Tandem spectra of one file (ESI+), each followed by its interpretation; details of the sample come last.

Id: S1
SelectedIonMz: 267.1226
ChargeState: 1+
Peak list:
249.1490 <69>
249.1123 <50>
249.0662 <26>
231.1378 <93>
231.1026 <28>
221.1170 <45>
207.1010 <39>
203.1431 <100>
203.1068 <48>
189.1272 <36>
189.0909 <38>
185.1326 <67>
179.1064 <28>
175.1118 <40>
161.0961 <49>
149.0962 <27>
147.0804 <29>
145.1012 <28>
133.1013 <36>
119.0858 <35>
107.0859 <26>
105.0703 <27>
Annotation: Mass differences fit H2O to 249.1123, CH2O2 to 221.1170, C2H4O2 to 207.1010, CH2O2 + H2O to 203.1068. Low-mass fragments fit 149.0962 C10H13O+, 119.0858 C9H11+, 107.0859 C8H11+, 105.0703 C8H9+. RT 286 s.

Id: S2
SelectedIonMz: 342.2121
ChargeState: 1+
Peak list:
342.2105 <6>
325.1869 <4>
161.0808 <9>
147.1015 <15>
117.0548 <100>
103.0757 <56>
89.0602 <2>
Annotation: [M+NH4]+ of C14H28O8; best candidate, uncertain: COCCOCCOCCOCCOCCOCC(=O)OC. (p = 0.62). RT 281 s.
Candidates for C14H28O8 [M+NH4]+, with the chance of each: COCCOCCOCCOCCOCCOCC(=O)OC 0.62; something else 0.38
Peak assignments: 103.0757 = C5H11O2+; 117.0548 = C5H9O3+; 147.1015 = C7H15O3+ (loss of C7H17NO5); 161.0808 = C7H13O4+ (loss of C7H19NO4); 325.1869 = C14H29O8+ (loss of NH3); 342.2105 = C14H32NO8+ precursor

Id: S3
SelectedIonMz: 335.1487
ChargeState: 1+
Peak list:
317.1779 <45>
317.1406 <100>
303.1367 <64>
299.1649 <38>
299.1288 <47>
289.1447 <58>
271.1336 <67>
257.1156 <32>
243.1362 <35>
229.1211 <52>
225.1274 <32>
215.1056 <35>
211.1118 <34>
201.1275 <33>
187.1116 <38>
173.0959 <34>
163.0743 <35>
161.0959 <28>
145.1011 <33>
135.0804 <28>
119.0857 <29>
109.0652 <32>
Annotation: Mass differences fit 2 H2O to 299.1288, CH2O2 to 289.1447, CH2O2 + H2O to 271.1336, C6H10O5 to 173.0959. Low-mass fragments fit 161.0959 C11H13O+, 119.0857 C9H11+, 109.0652 C7H9O+. RT 289 s.

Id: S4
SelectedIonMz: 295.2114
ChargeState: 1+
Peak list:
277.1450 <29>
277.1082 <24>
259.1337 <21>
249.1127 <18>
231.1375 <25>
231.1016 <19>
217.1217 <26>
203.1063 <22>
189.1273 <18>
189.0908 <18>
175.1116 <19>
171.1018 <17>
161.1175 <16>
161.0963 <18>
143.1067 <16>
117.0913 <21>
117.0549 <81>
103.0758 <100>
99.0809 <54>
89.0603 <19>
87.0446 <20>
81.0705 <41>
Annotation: Likely formula C14H30O6 ([M+H]+, ion C14H31O6+). A better scan would help confirm this. (p = 0.89). RT 288 s.
Peak assignments: 81.0705 = C6H9+; 87.0446 = C4H7O2+; 89.0603 = C4H9O2+; 99.0809 = C6H11O+ (loss of C8H20O5); 103.0758 = C5H11O2+ (loss of C9H20O4); 117.0549 = C5H9O3+ (loss of C9H22O3); 117.0913 = C6H13O2+ (loss of C8H18O4); 143.1067 = C8H15O2+ (loss of C6H16O4); 161.0963 = C11H13O+ (loss of C3H18O5); 161.1175 = C8H17O3+ (loss of C6H14O3)

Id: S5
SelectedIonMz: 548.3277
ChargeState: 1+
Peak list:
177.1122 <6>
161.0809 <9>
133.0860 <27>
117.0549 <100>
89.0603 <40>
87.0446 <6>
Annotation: [M+NH4]+ of C23H46O13, probably COC(=O)COCCOCCOCCOCCOCCOCCOCCOCCOCCOCCO. (p = 0.73). RT 295 s.
Candidates for C23H46O13 [M+NH4]+, with the chance of each: COC(=O)COCCOCCOCCOCCOCCOCCOCCOCCOCCOCCO 0.73; O=C(O)CCOCCOCCOCCOCCOCCOCCOCCOCCOCCOCCO 0.04; something else 0.23
Peak assignments: 87.0446 = C4H7O2+; 89.0603 = C4H9O2+ (*CCOCCO); 117.0549 = C5H9O3+; 161.0809 = C7H13O4+; 177.1122 = C8H17O4+ (*CCOCCOCCOCCO)

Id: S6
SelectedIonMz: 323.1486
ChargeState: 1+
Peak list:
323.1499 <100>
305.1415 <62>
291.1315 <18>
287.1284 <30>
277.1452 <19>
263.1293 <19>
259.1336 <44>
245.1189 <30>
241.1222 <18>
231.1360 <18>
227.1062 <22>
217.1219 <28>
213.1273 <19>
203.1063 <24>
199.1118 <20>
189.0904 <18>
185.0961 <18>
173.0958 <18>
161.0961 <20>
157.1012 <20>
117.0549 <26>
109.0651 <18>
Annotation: Mass differences fit 2 H2O to 287.1284, CH2O2 + H2O to 259.1336, C6H10O5 to 161.0961. Low-mass fragments fit 173.0958 C12H13O+, 157.1012 C12H13+, 117.0549 C5H9O3+, 109.0651 C7H9O+. RT 291 s.

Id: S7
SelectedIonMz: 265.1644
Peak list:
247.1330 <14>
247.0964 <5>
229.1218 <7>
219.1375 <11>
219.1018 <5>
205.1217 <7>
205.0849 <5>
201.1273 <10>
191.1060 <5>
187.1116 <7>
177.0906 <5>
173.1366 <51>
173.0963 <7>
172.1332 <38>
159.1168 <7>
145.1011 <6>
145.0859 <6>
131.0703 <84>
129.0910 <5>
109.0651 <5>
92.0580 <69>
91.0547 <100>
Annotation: Likely formula C12H24O6 ([M+H]+, ion C12H25O6+). (p = 0.85). RT 295 s.
Candidates for C12H24O6 [M+H]+, with the chance of each: 18-Crown-6, C1COCCOCCOCCOCCOCCO1 0.17; something else 0.83
Peak assignments: 91.0547 = C7H7+ (loss of C5H18O6); 109.0651 = C7H9O+ (loss of C5H16O5); 129.0910 = C7H13O2+ (loss of C5H12O4); 131.0703 = C6H11O3+ (loss of C6H14O3); 177.0906 = C11H13O2+ (loss of CH12O4)

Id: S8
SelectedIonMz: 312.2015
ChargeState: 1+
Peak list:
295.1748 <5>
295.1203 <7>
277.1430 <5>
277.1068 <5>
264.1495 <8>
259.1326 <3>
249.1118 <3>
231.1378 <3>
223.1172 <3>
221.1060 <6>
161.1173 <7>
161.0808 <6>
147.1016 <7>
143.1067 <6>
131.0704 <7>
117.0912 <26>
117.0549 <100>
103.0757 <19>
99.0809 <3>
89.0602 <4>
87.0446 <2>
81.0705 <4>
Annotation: [M+NH4]+ of C13H26O7; a weak lead is CCOC(=O)COCCOCCOCCOCCOC or something close to it. (p = 0.50). RT 294 s.
Candidates for C13H26O7 [M+NH4]+, with the chance of each: CCOCCOCCOCCOCCOCC(=O)OC 0.23; CCOC(=O)COCCOCCOCCOCCOC 0.06; something else 0.71
Peak assignments: 103.0757 = C5H11O2+; 117.0549 = C5H9O3+ (loss of C8H21NO4); 117.0912 = C6H13O2+ (loss of C7H17NO5); 131.0704 = C6H11O3+ (loss of C7H19NO4); 143.1067 = C8H15O2+ (loss of C5H15NO5); 147.1016 = C7H15O3+ (loss of C6H15NO4); 161.0808 = C7H13O4+ (loss of C6H17NO3); 161.1173 = C8H17O3+ (loss of C5H13NO4); 295.1748 = C13H27O7+ (loss of NH3)

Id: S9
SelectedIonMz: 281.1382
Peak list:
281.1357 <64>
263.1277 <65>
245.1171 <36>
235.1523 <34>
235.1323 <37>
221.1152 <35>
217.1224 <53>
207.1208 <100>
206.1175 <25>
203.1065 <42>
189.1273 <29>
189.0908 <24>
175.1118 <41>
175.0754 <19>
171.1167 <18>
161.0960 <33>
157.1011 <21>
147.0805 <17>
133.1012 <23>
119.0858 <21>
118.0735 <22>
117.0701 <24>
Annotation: Mass differences fit H2O to 263.1277, 2 H2O to 245.1171, CH2O2 to 235.1323, CH2O2 + H2O to 217.1224. Low-mass fragments fit 171.1167 C13H15+, 157.1011 C12H13+, 119.0858 C9H11+, 117.0701 C9H9+. RT 307 s.

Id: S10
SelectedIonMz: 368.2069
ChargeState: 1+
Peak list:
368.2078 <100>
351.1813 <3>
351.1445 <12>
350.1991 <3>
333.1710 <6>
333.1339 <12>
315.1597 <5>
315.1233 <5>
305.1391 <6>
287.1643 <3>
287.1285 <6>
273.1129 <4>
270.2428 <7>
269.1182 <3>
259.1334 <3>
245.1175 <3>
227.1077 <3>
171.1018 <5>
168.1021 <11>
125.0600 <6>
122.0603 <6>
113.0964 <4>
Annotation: The ion is C19H30NO6+. (p = 0.97). RT 294 s.
Peak assignments: 113.0964 = C7H13O+; 125.0600 = C7H9O2+; 168.1021 = C9H14NO2+; 171.1018 = C9H15O3+ (loss of C10H15NO3); 259.1334 = C16H19O3+ (loss of C3H11NO3); 269.1182 = C17H17O3+ (loss of C2H13NO3); 273.1129 = C16H17O4+ (loss of C3H13NO2); 287.1285 = C17H19O4+ (loss of C2H11NO2); 287.1643 = C18H23O3+ (loss of CH7NO3); 305.1391 = C17H21O5+ (loss of C2H9NO); 315.1597 = C19H23O4+ (loss of 2 H2O + NH3); 351.1813 = C19H27O6+ (loss of NH3); 368.2078 = C19H30NO6+ precursor

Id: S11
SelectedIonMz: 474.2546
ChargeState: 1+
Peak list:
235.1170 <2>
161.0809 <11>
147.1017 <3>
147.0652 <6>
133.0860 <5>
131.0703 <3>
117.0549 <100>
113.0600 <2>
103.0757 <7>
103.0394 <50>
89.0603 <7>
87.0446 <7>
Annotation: [M+NH4]+ of C19H36O12, probably COC(=O)COCCOCCOCCOCCOCCOCCOCCOCC(=O)O. (p = 0.72). RT 277 s.
Candidates for C19H36O12 [M+NH4]+, with the chance of each: COC(=O)COCCOCCOCCOCCOCCOCCOCCOCC(=O)O 0.72; something else 0.28
Peak assignments: 87.0446 = C4H7O2+; 89.0603 = C4H9O2+; 103.0394 = C4H7O3+; 103.0757 = C5H11O2+; 117.0549 = C5H9O3+ (*CCOCC(=O)OC); 147.0652 = C6H11O4+; 161.0809 = C7H13O4+ (*CCOCCOCC(=O)OC)

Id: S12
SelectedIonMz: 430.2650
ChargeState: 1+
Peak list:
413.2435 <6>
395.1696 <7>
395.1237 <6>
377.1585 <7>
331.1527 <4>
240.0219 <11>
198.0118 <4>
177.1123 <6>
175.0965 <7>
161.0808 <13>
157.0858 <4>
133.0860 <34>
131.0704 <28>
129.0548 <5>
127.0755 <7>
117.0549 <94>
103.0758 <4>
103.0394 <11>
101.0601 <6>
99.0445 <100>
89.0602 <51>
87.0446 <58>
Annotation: [M+NH4]+ of C18H36O10; a weak lead is COC(=O)CCOCCOCCOCCOCCOCCOCCOCCO or something close to it. (p = 0.51). RT 278 s.
Candidates for C18H36O10 [M+NH4]+, with the chance of each: COC(=O)CCOCCOCCOCCOCCOCCOCCOCCO 0.27; something else 0.73
Peak assignments: 87.0446 = C4H7O2+; 89.0602 = C4H9O2+; 99.0445 = C5H7O2+; 101.0601 = C5H9O2+; 103.0394 = C4H7O3+; 117.0549 = C5H9O3+; 127.0755 = C7H11O2+; 129.0548 = C6H9O3+; 131.0704 = C6H11O3+; 161.0808 = C7H13O4+; 175.0965 = C8H15O4+; 177.1123 = C8H17O4+

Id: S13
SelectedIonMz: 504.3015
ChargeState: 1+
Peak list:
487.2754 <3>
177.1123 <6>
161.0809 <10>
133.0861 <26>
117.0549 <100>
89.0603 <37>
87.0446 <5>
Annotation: [M+NH4]+ of C21H42O12, probably COC(=O)COCCOCCOCCOCCOCCOCCOCCOCCOCCO. (p = 0.79). RT 283 s.
Candidates for C21H42O12 [M+NH4]+, with the chance of each: COC(=O)COCCOCCOCCOCCOCCOCCOCCOCCOCCO 0.79; something else 0.21
Peak assignments: 87.0446 = C4H7O2+; 89.0603 = C4H9O2+ (*CCOCCO); 117.0549 = C5H9O3+; 161.0809 = C7H13O4+; 177.1123 = C8H17O4+ (*CCOCCOCCOCCO)

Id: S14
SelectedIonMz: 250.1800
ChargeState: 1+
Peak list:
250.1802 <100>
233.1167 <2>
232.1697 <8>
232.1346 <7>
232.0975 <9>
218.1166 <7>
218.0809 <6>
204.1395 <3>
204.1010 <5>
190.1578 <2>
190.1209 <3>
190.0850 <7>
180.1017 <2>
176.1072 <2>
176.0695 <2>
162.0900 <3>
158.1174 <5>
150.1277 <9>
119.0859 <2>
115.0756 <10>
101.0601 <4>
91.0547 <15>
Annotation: Likely formula C15H23NO2 ([M+H]+, ion C15H24NO2+). (p = 0.86). RT 278 s.
Peak assignments: 91.0547 = C7H7+ (loss of C8H17NO2); 101.0601 = C5H9O2+ (loss of C10H15N); 115.0756 = C6H11O2+ (loss of C9H13N); 119.0859 = C9H11+ (loss of C6H13NO2); 150.1277 = C10H16N+ (loss of C5H8O2); 158.1174 = C8H16NO2+ (loss of C7H8); 176.1072 = C11H14NO+ (loss of C4H10O); 180.1017 = C10H14NO2+ (loss of C5H10); 232.1697 = C15H22NO+ (loss of H2O); 250.1802 = C15H24NO2+ precursor

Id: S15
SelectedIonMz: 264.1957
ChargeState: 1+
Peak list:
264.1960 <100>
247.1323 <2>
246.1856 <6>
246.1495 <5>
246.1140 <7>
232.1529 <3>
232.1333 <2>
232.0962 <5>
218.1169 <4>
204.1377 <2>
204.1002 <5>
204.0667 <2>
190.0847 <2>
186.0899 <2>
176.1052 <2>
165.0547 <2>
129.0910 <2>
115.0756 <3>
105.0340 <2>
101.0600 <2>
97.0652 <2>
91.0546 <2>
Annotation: The ion is C16H26NO2+. RT 279 s.

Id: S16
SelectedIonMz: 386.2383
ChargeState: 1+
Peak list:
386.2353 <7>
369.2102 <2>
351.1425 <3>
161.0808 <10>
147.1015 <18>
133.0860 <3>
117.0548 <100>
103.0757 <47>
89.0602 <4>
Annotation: [M+NH4]+ of C16H32O9; best candidate, uncertain: COCCOCCOCCOCCOCCOCCOCC(=O)OC. Class: Carboxylic acids and derivatives. (p = 0.68). RT 291 s.
Candidates for C16H32O9 [M+NH4]+, with the chance of each: COCCOCCOCCOCCOCCOCCOCC(=O)OC 0.68; COCCOCCOCCOCCOCCOCCOCCC(=O)O 0.03; something else 0.29
Peak assignments: 103.0757 = C5H11O2+; 117.0548 = C5H9O3+; 147.1015 = C7H15O3+; 161.0808 = C7H13O4+; 386.2353 = C16H36NO9+ precursor

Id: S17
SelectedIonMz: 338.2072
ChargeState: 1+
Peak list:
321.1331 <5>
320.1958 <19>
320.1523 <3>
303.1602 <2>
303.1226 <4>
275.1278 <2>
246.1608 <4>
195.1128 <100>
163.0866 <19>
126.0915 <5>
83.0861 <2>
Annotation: Likely formula C17H27N3O4 ([M+H]+, ion C17H28N3O4+). (p = 0.72). RT 290 s.
Peak assignments: 126.0915 = C7H12NO+; 163.0866 = C9H11N2O+ (loss of C8H17NO3); 195.1128 = C10H15N2O2+ (loss of C7H13NO2)

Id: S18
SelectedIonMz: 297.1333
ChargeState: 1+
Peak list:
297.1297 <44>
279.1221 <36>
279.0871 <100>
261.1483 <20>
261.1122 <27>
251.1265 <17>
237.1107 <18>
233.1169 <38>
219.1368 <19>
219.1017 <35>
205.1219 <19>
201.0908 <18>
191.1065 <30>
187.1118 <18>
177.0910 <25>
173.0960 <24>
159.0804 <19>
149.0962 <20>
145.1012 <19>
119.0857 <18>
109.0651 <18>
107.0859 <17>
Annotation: Likely formula C15H20O6 ([M+H]+, ion C15H21O6+). (p = 0.95). RT 293 s.
Peak assignments: 107.0859 = C8H11+ (loss of C7H10O6); 109.0651 = C7H9O+ (loss of C8H12O5); 119.0857 = C9H11+ (loss of C6H10O6); 149.0962 = C10H13O+ (loss of C5H8O5); 159.0804 = C11H11O+ (loss of C4H10O5); 173.0960 = C12H13O+ (loss of C3H8O5); 177.0910 = C11H13O2+ (loss of C4H8O4); 187.1118 = C13H15O+ (loss of C2H6O5); 191.1065 = C12H15O2+ (loss of C3H6O4); 201.0908 = C13H13O2+ (loss of C2H8O4); 205.1219 = C13H17O2+ (loss of C2H4O4); 219.1017 = C13H15O3+ (loss of C2H6O3); 233.1169 = C14H17O3+ (loss of CH2O2 + H2O); 261.1122 = C15H17O4+ (loss of 2 H2O); 279.1221 = C15H19O5+ (loss of H2O)

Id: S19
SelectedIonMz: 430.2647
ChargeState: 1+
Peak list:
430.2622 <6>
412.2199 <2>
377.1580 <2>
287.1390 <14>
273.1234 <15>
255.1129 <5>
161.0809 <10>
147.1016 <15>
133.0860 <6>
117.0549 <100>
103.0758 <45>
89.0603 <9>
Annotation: [M+NH4]+ of C18H36O10; best candidate, uncertain: COCCOCCOCCOCCOCCOCCOCCOCC(=O)OC. (p = 0.68). RT 300 s.
Candidates for C18H36O10 [M+NH4]+, with the chance of each: COCCOCCOCCOCCOCCOCCOCCOCC(=O)OC 0.68; COCCOCCOCCOCCOCCOCCOCCOCCC(=O)O 0.05; something else 0.27
Peak assignments: 89.0603 = C4H9O2+; 103.0758 = C5H11O2+; 117.0549 = C5H9O3+; 147.1016 = C7H15O3+; 161.0809 = C7H13O4+; 430.2622 = C18H40NO10+ precursor

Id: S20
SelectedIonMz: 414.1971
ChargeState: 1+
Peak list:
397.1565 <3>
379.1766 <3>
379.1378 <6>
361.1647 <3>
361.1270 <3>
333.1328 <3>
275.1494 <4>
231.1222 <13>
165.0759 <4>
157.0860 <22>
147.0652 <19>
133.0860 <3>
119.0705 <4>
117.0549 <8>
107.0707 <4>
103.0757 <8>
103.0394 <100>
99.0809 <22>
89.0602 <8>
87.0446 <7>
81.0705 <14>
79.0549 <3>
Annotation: Best ion formula, uncertain: C16H32NO11+. (p = 0.53). RT 286 s.
Peak assignments: 81.0705 = C6H9+; 87.0446 = C4H7O2+; 89.0602 = C4H9O2+; 99.0809 = C6H11O+; 103.0394 = C4H7O3+; 103.0757 = C5H11O2+; 117.0549 = C5H9O3+; 147.0652 = C6H11O4+; 157.0860 = C8H13O3+; 231.1222 = C11H19O5+ (loss of C5H13NO6)

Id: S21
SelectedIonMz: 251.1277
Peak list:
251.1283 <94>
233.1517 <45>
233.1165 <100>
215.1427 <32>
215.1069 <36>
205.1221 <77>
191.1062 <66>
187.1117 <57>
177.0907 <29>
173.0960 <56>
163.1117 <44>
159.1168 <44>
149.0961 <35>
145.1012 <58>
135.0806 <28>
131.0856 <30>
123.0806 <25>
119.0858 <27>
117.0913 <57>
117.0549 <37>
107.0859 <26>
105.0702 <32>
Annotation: Likely formula C14H18O4 ([M+H]+, ion C14H19O4+). (p = 0.83). RT 286 s.
Peak assignments: 105.0702 = C8H9+ (loss of C6H10O4); 107.0859 = C8H11+ (loss of C6H8O4); 117.0549 = C5H9O3+ (loss of C9H10O); 117.0913 = C6H13O2+ (loss of C8H6O2); 119.0858 = C9H11+ (loss of C5H8O4); 123.0806 = C8H11O+ (loss of C6H8O3); 131.0856 = C10H11+ (loss of C4H8O4); 149.0961 = C10H13O+ (loss of C4H6O3); 159.1168 = C12H15+ (loss of C2H4O4); 163.1117 = C11H15O+ (loss of C3H4O3); 173.0960 = C12H13O+ (loss of C2H6O3); 177.0907 = C11H13O2+ (loss of C3H6O2); 187.1117 = C13H15O+ (loss of CH2O2 + H2O); 191.1062 = C12H15O2+ (loss of C2H4O2); 205.1221 = C13H17O2+ (loss of CH2O2); 215.1069 = C14H15O2+ (loss of 2 H2O); 233.1165 = C14H17O3+ (loss of H2O); 251.1283 = C14H19O4+ precursor

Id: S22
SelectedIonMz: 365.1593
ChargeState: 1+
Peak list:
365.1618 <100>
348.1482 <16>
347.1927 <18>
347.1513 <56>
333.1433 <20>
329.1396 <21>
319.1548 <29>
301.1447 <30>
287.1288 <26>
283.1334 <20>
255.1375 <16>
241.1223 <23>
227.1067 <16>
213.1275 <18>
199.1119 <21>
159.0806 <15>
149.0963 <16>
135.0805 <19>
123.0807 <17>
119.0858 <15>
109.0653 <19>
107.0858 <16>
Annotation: Likely formula C19H24O7 ([M+H]+, ion C19H25O7+). (p = 0.93). RT 291 s.
Peak assignments: 107.0858 = C8H11+; 109.0653 = C7H9O+; 119.0858 = C9H11+; 123.0807 = C8H11O+; 149.0963 = C10H13O+; 159.0806 = C11H11O+; 199.1119 = C14H15O+ (loss of C5H10O6); 213.1275 = C15H17O+ (loss of C4H8O6); 227.1067 = C15H15O2+ (loss of C4H10O5); 241.1223 = C16H17O2+ (loss of C3H8O5); 255.1375 = C17H19O2+ (loss of C2H6O5); 283.1334 = C18H19O3+ (loss of CH6O4); 287.1288 = C17H19O4+ (loss of C2H6O3); 319.1548 = C18H23O5+ (loss of CH2O2); 365.1618 = C19H25O7+ precursor

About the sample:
Source given for the study: environmental samples
Mass spectrometer: Q Exactive
Preparation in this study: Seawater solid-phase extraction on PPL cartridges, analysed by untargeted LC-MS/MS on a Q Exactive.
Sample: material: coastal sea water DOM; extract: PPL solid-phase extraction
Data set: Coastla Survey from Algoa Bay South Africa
